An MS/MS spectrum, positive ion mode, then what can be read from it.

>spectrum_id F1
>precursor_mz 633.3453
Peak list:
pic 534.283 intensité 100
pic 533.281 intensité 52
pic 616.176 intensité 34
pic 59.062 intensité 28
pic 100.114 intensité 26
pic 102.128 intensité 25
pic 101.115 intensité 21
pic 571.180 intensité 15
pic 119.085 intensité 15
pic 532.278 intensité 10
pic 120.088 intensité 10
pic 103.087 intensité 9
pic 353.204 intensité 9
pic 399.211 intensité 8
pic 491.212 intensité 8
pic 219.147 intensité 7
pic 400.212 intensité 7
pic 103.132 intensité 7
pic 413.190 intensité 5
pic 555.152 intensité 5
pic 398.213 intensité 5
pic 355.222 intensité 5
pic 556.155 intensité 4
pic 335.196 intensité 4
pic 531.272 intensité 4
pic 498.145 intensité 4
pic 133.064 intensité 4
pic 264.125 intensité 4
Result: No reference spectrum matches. No confident formula. Low-mass fragments fit 119.085 C9H11+, 103.087 C4H11N2O+, 102.128 C6H16N+. Retention 171 s.

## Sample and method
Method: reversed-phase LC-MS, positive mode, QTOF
Run type: pooled QC
Dataset: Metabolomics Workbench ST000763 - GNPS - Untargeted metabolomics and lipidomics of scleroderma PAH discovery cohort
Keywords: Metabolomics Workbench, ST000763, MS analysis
